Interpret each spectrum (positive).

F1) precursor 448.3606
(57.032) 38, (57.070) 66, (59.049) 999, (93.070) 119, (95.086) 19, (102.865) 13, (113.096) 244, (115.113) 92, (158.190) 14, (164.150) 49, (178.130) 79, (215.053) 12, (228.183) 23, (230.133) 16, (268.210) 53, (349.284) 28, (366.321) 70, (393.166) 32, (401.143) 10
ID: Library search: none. Candidate ion formulas, none certain: C24H50NO6+ 0.56. Top candidate: [M+NH4]+ of C24H46O6. Assuming C24H50NO6+: main product ions: 115.113 C7H15O+, 113.096 C7H13O+, 93.070 C7H9+, 59.049 C3H7O+, 57.070 C4H9+. RT 14.1 min.

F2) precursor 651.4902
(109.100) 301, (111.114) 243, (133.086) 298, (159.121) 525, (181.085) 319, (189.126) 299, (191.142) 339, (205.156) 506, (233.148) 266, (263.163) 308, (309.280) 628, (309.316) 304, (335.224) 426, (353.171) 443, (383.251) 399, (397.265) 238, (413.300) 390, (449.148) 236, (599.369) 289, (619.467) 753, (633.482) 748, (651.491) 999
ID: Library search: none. No confident formula. Mass differences fit H2O to 633.482, CH4O to 619.467. RT 14.2 min.

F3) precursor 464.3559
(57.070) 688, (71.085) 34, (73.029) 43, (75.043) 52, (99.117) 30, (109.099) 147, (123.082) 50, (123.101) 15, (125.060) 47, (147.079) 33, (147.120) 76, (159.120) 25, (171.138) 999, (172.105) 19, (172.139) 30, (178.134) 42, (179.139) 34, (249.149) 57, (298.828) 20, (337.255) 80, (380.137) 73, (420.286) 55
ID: Likely Tetraethylene glycol di(2-ethylhexanoate), CCCCC(CC)C(=O)OCCOCCOCCOCCOC(=O)C(CC)CCCC (C24H46O7, [M+NH4]+). A better scan would help confirm this. (p = 0.70). RT 14.2 min.
Annotated peaks: 57.070 C4H9+ (*CCCC) | 73.029 C3H5O2+ | 125.060 C7H9O2+ | 171.138 C10H19O2+ (*CCOC(=O)C(CC)CCCC) | 249.149 C15H21O3+
Ranked candidates for C24H46O7 [M+NH4]+: Tetraethylene glycol di(2-ethylhexanoate), CCCCC(CC)C(=O)OCCOCCOCCOCCOC(=O)C(CC)CCCC (70%) | something else (30%)

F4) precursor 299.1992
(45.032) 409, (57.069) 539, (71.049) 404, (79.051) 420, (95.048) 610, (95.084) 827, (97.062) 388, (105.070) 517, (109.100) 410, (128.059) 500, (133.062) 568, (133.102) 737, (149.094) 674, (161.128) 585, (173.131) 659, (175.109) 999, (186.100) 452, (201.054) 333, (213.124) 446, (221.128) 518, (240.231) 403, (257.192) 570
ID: Best ion formula, uncertain: C20H27O2+. Some main peaks are unassigned, so the spectrum may be mixed. RT 14.3 min.

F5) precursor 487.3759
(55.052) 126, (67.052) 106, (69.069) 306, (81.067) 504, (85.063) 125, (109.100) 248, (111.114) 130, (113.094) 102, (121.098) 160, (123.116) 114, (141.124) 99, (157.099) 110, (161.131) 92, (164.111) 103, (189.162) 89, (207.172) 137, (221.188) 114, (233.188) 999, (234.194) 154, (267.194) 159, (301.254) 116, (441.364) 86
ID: Best ion formula, uncertain: C31H51O4+. RT 14.3 min.

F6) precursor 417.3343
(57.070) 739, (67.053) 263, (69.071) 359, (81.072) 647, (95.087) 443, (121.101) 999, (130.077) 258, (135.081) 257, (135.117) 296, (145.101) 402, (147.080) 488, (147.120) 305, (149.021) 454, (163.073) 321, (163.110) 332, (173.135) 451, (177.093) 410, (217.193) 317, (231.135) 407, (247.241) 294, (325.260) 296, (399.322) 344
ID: Composition C27H45O3+; not identified further. RT 14.3 min.

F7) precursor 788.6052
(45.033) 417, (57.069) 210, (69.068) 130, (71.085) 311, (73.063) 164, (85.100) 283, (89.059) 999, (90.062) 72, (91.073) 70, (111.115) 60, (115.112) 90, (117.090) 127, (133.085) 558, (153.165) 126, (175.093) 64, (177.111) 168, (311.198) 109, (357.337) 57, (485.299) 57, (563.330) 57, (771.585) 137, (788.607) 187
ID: Best ion formula, uncertain: C40H86NO13+. A better scan would help confirm this. (p = 0.72). RT 14.3 min.
Annotated peaks: 45.033 C2H5O+ | 57.069 C4H9+ | 71.085 C5H11+ | 89.059 C4H9O2+ | 115.112 C7H15O+ | 153.165 C11H21+ | 357.337 C22H45O3+ | 771.585 C40H83O13+ | 788.607 precursor
Ranked candidates for C40H82O13 [M+NH4]+: CCCCCCCCCCCCCCCCOCCOCCOCCOCCOCCOCCOCCOCCOCCOCCOCCOCCO (31%) | something else (69%)

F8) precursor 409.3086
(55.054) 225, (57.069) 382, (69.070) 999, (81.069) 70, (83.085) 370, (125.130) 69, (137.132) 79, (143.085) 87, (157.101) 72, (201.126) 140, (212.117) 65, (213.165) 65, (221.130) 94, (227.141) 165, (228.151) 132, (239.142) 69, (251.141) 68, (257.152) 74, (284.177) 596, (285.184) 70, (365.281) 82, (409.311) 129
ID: Best ion formula, uncertain: C28H41O2+. (p = 0.89). RT 14.4 min.
Annotated peaks: 55.054 C4H7+ | 57.069 C4H9+ | 69.070 C5H9+ | 81.069 C6H9+ | 83.085 C6H11+ | 137.132 C10H17+ | 143.085 C11H11+ | 157.101 C12H13+ | 201.126 C14H17O+ | 213.165 C16H21+ | 228.151 C16H20O+• | 239.142 C17H19O+ | 284.177 C19H24O2+• | 285.184 C19H25O2+ | 409.311 precursor

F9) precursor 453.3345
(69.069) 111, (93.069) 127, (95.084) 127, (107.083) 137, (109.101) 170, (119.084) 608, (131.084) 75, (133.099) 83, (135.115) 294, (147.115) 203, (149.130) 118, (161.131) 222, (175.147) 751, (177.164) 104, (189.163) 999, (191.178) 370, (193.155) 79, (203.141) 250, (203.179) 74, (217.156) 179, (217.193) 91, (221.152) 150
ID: Composition C30H45O3+; not identified further. A better scan would help confirm this. RT 14.4 min.

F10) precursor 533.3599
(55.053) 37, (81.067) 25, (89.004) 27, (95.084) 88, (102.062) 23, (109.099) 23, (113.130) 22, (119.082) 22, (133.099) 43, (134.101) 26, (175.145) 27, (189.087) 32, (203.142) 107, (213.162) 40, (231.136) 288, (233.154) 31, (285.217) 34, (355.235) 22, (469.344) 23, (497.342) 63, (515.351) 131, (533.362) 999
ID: Best ion formula, uncertain: C35H49O4+. A better scan would help confirm this. RT 14.4 min.

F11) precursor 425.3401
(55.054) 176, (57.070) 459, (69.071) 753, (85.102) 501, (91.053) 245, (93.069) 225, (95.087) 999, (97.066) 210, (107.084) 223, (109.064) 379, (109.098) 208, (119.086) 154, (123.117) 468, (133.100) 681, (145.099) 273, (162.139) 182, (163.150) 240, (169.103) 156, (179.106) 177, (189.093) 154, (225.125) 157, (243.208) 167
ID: Best ion formula, uncertain: C29H45O2+. RT 14.5 min.

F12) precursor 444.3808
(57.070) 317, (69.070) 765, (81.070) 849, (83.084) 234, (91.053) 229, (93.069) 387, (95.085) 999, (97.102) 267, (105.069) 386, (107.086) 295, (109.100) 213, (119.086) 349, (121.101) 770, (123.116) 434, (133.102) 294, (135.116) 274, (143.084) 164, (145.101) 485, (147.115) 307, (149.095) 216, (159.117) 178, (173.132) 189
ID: Composition C29H50NO2+; not identified further. (p = 0.95). RT 14.6 min.
Annotated peaks: 57.070 C4H9+ | 69.070 C5H9+ | 81.070 C6H9+ | 93.069 C7H9+ | 97.102 C7H13+ | 105.069 C8H9+ | 107.086 C8H11+ | 119.086 C9H11+ | 123.116 C9H15+ | 135.116 C10H15+ | 145.101 C11H13+ | 159.117 C12H15+ | 173.132 C13H17+

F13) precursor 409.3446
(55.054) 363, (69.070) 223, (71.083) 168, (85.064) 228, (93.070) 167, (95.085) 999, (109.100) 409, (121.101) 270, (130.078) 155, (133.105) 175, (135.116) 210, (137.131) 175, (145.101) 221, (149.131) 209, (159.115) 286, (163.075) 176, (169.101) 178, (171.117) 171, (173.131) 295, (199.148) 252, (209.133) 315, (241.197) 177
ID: Best ion formula, uncertain: C29H45O+. (p = 0.81). RT 14.6 min.
Annotated peaks: 55.054 C4H7+ | 69.070 C5H9+ | 93.070 C7H9+ | 95.085 C7H11+ | 130.078 C10H10+• | 135.116 C10H15+ | 145.101 C11H13+ | 169.101 C13H13+ | 171.117 C13H15+ | 199.148 C15H19+ | 209.133 C16H17+

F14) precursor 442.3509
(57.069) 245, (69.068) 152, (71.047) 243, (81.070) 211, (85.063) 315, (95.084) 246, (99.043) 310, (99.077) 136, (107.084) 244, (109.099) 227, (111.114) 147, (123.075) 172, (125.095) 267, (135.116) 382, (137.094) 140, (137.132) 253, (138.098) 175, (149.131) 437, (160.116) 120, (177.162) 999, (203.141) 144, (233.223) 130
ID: Best ion formula, uncertain: C25H48NO5+. Some main peaks are unassigned, so the spectrum may be mixed. RT 14.6 min.

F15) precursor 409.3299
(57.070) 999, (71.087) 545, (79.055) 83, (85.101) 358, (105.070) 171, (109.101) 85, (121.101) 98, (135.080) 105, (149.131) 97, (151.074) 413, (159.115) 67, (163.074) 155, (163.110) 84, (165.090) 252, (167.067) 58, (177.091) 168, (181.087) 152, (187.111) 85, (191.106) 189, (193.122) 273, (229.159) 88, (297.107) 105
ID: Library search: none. No confident formula. Low-mass fragments fit 135.080 C9H11O+, 109.101 C8H13+, 105.070 C8H9+, 85.101 C6H13+, 79.055 C6H7+, 57.070 C4H9+. RT 14.7 min.

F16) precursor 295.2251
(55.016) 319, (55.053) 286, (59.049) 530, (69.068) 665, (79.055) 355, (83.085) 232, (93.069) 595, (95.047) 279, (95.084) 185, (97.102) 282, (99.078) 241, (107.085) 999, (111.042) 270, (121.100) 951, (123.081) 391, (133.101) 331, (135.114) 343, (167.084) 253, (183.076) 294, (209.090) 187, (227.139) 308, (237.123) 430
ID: Composition C18H31O3+; not identified further. RT 14.7 min.

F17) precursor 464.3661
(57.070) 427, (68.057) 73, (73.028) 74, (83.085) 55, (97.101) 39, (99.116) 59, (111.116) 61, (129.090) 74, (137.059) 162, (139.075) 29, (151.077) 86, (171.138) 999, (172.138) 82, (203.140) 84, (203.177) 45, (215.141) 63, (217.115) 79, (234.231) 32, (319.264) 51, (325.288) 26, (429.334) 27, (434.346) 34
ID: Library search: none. No confident formula. Low-mass fragments fit 171.138 C10H19O2+, 99.116 C7H15+, 83.085 C6H11+, 73.028 C3H5O2+, 57.070 C4H9+. RT 14.8 min.

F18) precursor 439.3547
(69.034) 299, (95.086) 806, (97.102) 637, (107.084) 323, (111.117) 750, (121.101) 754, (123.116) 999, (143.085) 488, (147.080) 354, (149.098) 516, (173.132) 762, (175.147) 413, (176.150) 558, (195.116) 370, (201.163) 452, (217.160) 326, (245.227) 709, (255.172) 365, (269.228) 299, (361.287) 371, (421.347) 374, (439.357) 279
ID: Composition C30H47O2+; not identified further. (p = 0.93). RT 14.8 min.
Annotated peaks: 69.034 C4H5O+ | 95.086 C7H11+ | 97.102 C7H13+ | 111.117 C8H15+ | 143.085 C11H11+ | 147.080 C10H11O+ | 173.132 C13H17+ | 201.163 C15H21+ | 217.160 C15H21O+ | 245.227 C18H29+ | 421.347 C30H45O+ | 439.357 precursor

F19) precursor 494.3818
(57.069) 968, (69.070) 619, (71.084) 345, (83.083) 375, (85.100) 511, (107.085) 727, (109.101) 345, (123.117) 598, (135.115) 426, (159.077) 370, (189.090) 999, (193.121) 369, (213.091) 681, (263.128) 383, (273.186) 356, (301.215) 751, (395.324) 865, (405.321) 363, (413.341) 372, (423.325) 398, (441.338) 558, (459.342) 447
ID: Best ion formula, uncertain: C29H52NO5+. RT 14.9 min.

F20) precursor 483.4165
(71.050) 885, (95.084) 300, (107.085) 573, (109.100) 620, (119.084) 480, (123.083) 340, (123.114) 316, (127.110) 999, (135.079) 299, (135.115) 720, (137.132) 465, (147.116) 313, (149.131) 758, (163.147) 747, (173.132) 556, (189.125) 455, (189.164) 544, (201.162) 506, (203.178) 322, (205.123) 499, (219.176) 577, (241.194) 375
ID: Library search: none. No confident formula. Low-mass fragments fit 173.132 C13H17+, 137.132 C10H17+, 107.085 C8H11+. RT 15.0 min.

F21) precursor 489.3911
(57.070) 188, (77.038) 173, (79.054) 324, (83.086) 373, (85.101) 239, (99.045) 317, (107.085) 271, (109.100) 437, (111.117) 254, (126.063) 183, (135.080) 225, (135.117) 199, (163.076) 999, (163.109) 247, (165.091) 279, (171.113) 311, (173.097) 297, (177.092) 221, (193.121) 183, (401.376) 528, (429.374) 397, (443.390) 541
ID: Best ion formula, uncertain: C31H53O4+. (p = 0.89). RT 15.0 min.
Annotated peaks: 57.070 C4H9+ | 77.038 C6H5+ | 79.054 C6H7+ | 83.086 C6H11+ | 85.101 C6H13+ | 107.085 C8H11+ | 109.100 C8H13+ | 111.117 C8H15+ | 135.080 C9H11O+ | 135.117 C10H15+ | 163.076 C10H11O2+ | 165.091 C10H13O2+ | 177.092 C11H13O2+ | 401.376 C28H49O+ | 429.374 C29H49O2+ | 443.390 C30H51O2+

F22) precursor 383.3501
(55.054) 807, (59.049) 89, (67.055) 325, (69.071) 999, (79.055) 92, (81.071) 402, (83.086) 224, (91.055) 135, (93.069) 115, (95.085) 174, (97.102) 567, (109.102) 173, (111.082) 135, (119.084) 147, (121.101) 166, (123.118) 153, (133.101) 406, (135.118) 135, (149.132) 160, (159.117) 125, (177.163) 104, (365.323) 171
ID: Tentatively the lipid FA 24:1;O (C24H46O3, [M+H]+). (p = 0.56). RT 15.1 min.
Annotated peaks: 55.054 C4H7+ | 59.049 C3H7O+ | 67.055 C5H7+ | 69.071 C5H9+ | 79.055 C6H7+ | 83.086 C6H11+ | 93.069 C7H9+ | 95.085 C7H11+ | 97.102 C7H13+ | 109.102 C8H13+ | 133.101 C10H13+ | 135.118 C10H15+ | 149.132 C11H17+ | 159.117 C12H15+

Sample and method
Source: Sandwithia guyanensis
Acquired on: 6520 Quadrupole Time-of-Flight LC/MS
Preparation in this study: Bark extract fractionated chromatographically; fractions analysed by LC-MS/MS in positive mode on an Agilent 6520 QTOF.
Fraction: F5
Material: bark
Title: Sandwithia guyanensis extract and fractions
